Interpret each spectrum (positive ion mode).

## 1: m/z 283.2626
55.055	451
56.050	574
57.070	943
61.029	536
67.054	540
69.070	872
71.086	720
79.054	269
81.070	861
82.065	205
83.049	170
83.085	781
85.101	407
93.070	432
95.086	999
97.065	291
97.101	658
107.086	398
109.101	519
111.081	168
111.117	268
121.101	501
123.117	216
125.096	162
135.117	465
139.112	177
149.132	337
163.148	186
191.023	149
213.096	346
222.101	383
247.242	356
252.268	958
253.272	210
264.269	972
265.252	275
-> Ion formula probably C18H35O2+. A better scan would help confirm this. Retention 6.0 min.
Annotated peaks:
  265.252 = C18H33O+ (H2O lost)
  247.242 = C18H31+ (2 H2O lost)
  149.132 = C11H17+
  139.112 = C9H15O+
  135.117 = C10H15+
  125.096 = C8H13O+
  123.117 = C9H15+
  121.101 = C9H13+
  111.117 = C8H15+
  111.081 = C7H11O+
  109.101 = C8H13+
  107.086 = C8H11+
  97.101 = C7H13+
  97.065 = C6H9O+
  95.086 = C7H11+
  93.070 = C7H9+
  85.101 = C6H13+
  83.085 = C6H11+
  83.049 = C5H7O+
  81.070 = C6H9+
  79.054 = C6H7+
  71.086 = C5H11+
  69.070 = C5H9+
  67.054 = C5H7+
  61.029 = C2H5O2+
  57.070 = C4H9+
  55.055 = C4H7+

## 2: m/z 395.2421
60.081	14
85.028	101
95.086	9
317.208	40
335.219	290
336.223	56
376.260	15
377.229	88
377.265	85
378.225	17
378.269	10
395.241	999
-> Ion C20H36NaO6+, likely [M+Na]+ of C20H36O6; structure open. A better scan would help confirm this. Retention 6.0 min.
Annotated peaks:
  395.241 = C20H36NaO6+ (precursor)
  377.229 = C20H34NaO5+ (H2O lost)
  335.219 = C18H32NaO4+ (C2H4O2 lost)
  317.208 = C18H30NaO3+ (C2H6O3 lost)
  85.028 = C4H5O2+

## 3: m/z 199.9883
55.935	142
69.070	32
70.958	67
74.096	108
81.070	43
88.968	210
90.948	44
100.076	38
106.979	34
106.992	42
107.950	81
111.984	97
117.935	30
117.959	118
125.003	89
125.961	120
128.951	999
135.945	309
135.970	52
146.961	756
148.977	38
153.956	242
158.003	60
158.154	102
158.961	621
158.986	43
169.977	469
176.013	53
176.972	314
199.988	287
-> Reads as iron adduct ion (FeC5H8N2O3+). Retention 6.0 min.

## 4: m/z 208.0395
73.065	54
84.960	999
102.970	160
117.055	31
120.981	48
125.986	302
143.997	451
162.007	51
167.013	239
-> Reads as calcium adduct ion (CaC7H10N3O2+). Retention 6.0 min.

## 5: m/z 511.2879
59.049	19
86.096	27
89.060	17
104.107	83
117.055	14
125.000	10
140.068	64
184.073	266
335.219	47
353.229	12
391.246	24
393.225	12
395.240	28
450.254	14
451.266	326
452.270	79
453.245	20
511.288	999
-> Mass differences fit C2H4O2 to 451.266. Low-mass fragments fit 104.107 C5H14NO+, 89.060 C4H9O2+, 86.096 C5H12N+, 59.049 C3H7O+. Possible markers: 104.107 (choline). Retention 6.0 min.

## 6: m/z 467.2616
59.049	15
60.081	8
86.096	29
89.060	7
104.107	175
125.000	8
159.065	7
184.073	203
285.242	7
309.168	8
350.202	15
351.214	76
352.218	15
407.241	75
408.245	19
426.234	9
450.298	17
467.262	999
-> Mass differences fit C2H4O2 to 407.241. Low-mass fragments fit 104.107 C5H14NO+, 86.096 C5H12N+, 59.049 C3H7O+. Possible markers: 104.107 (choline). Retention 6.1 min.

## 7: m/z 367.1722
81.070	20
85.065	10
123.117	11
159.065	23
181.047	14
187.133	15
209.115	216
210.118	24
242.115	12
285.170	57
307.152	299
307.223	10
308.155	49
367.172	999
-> Ion formula probably C17H28NaO7+. Retention 6.1 min.
Annotated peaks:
  367.172 = C17H28NaO7+ (precursor)
  307.152 = C15H24NaO5+ (C2H4O2 lost)
  285.170 = C15H25O5+ (C2H3NaO2 lost)
  209.115 = C10H18NaO3+
  187.133 = C10H19O3+
  181.047 = C7H10NaO4+
  159.065 = C7H11O4+
  81.070 = C6H9+

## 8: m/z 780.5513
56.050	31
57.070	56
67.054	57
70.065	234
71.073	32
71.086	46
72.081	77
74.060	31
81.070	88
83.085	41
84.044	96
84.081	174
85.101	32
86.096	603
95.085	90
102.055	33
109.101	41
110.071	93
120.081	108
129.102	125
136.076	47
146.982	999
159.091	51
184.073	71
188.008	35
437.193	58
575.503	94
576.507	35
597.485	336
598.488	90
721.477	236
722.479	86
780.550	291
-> Ion C42H80NNaO8P+, likely [M+Na]+ of C42H80NO8P; structure open. Class: Glycerophospholipids. Retention 6.1 min.
Annotated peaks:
  780.550 = C42H80NNaO8P+ (precursor)
  721.477 = C39H71NaO8P+ (C3H9N lost)
  146.982 = C2H5NaO4P+
  136.076 = C8H10NO+
  120.081 = C8H10N+
  109.101 = C8H13+
  95.085 = C7H11+
  86.096 = C5H12N+
  84.081 = C5H10N+
  84.044 = C4H6NO+
  83.085 = C6H11+
  81.070 = C6H9+
  72.081 = C4H10N+
  71.086 = C5H11+
  70.065 = C4H8N+
  67.054 = C5H7+
  57.070 = C4H9+

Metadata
Sample origin: Baboon
Acquired on: Q Exactive
Preparation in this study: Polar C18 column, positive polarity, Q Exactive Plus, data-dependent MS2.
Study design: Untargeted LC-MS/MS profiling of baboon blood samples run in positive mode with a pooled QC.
Material: blood
Method: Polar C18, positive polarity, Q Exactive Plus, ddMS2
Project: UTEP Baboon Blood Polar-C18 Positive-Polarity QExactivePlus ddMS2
